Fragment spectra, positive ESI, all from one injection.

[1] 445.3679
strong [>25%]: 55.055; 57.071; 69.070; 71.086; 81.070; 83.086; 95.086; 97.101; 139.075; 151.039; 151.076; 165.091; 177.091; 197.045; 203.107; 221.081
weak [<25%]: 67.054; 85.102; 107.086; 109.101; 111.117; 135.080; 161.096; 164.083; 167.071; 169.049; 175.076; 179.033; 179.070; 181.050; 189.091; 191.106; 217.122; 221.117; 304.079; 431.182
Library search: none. No formula scored well. Low-mass fragments fit 151.039 C8H7O3+, 111.117 C8H15+, 109.101 C8H13+, 107.086 C8H11+, 97.101 C7H13+, 95.086 C7H11+, 85.102 C6H13+, 83.086 C6H11+, 81.070 C6H9+, 71.086 C5H11+, 69.070 C5H9+, 67.054 C5H7+, 55.055 C4H7+. tR 549 s.

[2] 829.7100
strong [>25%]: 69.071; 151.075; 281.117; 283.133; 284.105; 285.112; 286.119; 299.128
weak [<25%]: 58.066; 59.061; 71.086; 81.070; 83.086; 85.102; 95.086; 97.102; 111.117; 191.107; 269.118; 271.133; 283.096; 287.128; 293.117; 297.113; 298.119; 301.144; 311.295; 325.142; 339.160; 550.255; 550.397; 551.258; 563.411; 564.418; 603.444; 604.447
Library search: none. No formula scored well. Low-mass fragments fit 111.117 C8H15+, 97.102 C7H13+, 95.086 C7H11+, 85.102 C6H13+, 83.086 C6H11+, 81.070 C6H9+, 71.086 C5H11+, 69.071 C5H9+, 59.061 C2H7N2+. tR 549 s.

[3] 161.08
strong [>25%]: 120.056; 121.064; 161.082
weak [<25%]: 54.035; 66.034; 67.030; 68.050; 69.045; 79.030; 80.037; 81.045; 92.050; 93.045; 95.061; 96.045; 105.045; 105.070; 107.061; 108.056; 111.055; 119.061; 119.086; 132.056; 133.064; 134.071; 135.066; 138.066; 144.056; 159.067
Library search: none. No formula scored well. Low-mass fragments fit 107.061 C6H7N2+, 96.045 C5H6NO+, 95.061 C5H7N2+, 93.045 C5H5N2+, 81.045 C4H5N2+, 79.030 C4H3N2+, 68.050 C4H6N+, 67.030 C3H3N2+. tR 551 s.

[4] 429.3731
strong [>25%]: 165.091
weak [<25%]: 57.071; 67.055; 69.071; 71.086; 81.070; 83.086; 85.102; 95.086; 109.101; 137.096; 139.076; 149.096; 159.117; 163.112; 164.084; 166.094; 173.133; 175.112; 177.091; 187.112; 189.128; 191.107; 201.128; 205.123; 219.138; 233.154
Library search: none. No formula scored well. Low-mass fragments fit 149.096 C10H13O+, 95.086 C7H11+, 85.102 C6H13+, 81.070 C6H9+, 71.086 C5H11+. tR 550 s.

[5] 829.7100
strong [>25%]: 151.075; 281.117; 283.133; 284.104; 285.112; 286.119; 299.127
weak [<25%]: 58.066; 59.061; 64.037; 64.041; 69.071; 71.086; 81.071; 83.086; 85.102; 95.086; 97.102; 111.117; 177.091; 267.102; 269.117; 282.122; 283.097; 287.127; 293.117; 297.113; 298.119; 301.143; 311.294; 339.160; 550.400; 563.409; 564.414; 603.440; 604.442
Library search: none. No formula scored well. Low-mass fragments fit 111.117 C8H15+, 97.102 C7H13+, 95.086 C7H11+, 85.102 C6H13+, 83.086 C6H11+, 81.071 C6H9+, 71.086 C5H11+, 69.071 C5H9+, 59.061 C2H7N2+. tR 553 s.

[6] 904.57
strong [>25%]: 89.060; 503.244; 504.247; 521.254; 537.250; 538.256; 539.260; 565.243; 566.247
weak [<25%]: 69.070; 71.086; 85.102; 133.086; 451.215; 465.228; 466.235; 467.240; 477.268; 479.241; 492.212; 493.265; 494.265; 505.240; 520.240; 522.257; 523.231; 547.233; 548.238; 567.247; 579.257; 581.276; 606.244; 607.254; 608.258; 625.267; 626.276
Ion formula probably C55H75N4O7+. The selected precursor is its M+1 isotope peak. tR 551 s.

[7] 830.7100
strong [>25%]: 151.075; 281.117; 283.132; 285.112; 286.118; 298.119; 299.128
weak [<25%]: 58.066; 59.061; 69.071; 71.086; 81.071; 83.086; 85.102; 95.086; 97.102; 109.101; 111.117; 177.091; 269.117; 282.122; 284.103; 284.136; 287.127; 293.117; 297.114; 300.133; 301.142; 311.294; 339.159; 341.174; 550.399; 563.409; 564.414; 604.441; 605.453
Ion formula probably C56H93O4+. The selected precursor is its M+1 isotope peak. tR 553 s.

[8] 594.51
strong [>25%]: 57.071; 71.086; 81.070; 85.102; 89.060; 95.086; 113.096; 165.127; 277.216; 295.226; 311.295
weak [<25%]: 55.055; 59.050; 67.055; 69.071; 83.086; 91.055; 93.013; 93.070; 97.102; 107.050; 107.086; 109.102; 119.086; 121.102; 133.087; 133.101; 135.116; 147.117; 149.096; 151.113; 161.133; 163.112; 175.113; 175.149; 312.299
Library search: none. No formula scored well. Low-mass fragments fit 165.127 C11H17O+, 161.133 C12H17+, 149.096 C10H13O+, 147.117 C11H15+, 133.101 C10H13+, 121.102 C9H13+, 119.086 C9H11+, 113.096 C7H13O+, 109.102 C8H13+, 107.086 C8H11+, 107.050 C7H7O+, 97.102 C7H13+, 95.086 C7H11+, 93.070 C7H9+, 91.055 C7H7+, 89.060 C4H9O2+, 85.102 C6H13+, 83.086 C6H11+, 81.070 C6H9+, 71.086 C5H11+, 69.071 C5H9+, 67.055 C5H7+, 57.071 C4H9+. Often a marker: 89.060 (polyethylene glycol unit); isomers are possible. tR 554 s.

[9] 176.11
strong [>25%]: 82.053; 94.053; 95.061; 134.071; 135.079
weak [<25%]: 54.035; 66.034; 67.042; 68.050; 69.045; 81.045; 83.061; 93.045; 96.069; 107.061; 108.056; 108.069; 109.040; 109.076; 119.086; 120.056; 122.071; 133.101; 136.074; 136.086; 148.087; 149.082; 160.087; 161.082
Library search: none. No formula scored well. tR 552 s.

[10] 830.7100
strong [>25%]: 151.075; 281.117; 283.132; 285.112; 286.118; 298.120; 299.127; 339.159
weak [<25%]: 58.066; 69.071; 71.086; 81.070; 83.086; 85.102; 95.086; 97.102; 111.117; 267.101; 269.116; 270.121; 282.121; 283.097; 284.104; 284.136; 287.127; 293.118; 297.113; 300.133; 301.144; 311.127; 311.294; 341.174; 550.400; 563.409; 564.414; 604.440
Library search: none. No formula scored well. Low-mass fragments fit 111.117 C8H15+, 97.102 C7H13+, 95.086 C7H11+, 85.102 C6H13+, 83.086 C6H11+, 81.070 C6H9+, 69.071 C5H9+. tR 549 s.

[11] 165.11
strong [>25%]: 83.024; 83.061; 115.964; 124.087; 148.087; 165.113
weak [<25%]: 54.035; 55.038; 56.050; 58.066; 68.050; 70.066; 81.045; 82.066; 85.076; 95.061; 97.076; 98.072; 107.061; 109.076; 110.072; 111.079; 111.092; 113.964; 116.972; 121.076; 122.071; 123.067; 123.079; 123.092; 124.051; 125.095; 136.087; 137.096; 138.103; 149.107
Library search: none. No formula scored well. Low-mass fragments fit 111.092 C6H11N2+, 98.072 C4H8N3+, 97.076 C5H9N2+, 83.061 C4H7N2+, 82.066 C5H8N+, 68.050 C4H6N+. tR 552 s.

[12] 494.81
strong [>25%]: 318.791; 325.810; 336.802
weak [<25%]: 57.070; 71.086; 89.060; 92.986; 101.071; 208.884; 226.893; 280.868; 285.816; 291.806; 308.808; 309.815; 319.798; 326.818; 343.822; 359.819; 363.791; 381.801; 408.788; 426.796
Reads as inorganic or metal-containing ion. tR 553 s.

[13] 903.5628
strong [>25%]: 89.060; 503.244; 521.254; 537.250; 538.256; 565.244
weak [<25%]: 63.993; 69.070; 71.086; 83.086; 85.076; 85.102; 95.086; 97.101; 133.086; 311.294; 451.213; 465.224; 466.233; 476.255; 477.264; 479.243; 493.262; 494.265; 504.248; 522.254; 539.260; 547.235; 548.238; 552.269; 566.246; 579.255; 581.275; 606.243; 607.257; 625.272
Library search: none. No formula scored well. Low-mass fragments fit 133.086 C6H13O3+, 97.101 C7H13+, 95.086 C7H11+, 89.060 C4H9O2+, 85.102 C6H13+, 85.076 C4H9N2+, 71.086 C5H11+, 69.070 C5H9+. Often a marker: 89.060 (polyethylene glycol unit); isomers are possible. tR 549 s.

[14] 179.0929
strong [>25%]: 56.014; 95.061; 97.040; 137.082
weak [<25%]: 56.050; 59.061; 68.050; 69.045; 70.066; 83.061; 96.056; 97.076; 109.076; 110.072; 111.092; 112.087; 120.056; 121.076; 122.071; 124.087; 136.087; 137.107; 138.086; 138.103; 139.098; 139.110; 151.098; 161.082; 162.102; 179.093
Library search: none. No formula scored well. Low-mass fragments fit 161.082 C8H9N4+, 137.082 C6H9N4+, 136.087 C7H10N3+, 121.076 C7H9N2+, 110.072 C5H8N3+, 97.076 C5H9N2+, 97.040 C4H5N2O+, 95.061 C5H7N2+, 68.050 C4H6N+. tR 550 s.

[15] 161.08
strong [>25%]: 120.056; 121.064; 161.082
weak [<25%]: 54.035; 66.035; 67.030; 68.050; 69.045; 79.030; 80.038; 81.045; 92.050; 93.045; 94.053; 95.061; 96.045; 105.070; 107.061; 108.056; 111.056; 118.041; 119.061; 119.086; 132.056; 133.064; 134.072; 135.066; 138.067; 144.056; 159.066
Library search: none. No formula scored well. Low-mass fragments fit 108.056 C5H6N3+, 107.061 C6H7N2+, 96.045 C5H6NO+, 95.061 C5H7N2+, 93.045 C5H5N2+, 92.050 C6H6N+, 79.030 C4H3N2+. tR 555 s.

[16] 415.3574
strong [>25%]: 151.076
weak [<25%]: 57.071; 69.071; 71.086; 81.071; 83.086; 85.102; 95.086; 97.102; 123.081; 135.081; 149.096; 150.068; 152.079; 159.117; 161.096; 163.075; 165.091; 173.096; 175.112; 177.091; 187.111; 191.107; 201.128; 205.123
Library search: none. No formula scored well. Low-mass fragments fit 149.096 C10H13O+, 135.081 C9H11O+, 85.102 C6H13+, 71.086 C5H11+. tR 555 s.

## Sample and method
Species: Euphorbiaceae
Instrument: Q-Exactive Plus
Preparation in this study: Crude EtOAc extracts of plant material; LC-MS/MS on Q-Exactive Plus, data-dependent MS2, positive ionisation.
Sample metadata: material: plant crude extract; setting: New Caledonia; method: Q-Exactive Plus, ddMS2, positive mode; extract: ethyl acetate
Project: New Caledonian Euphorbiaceae part2
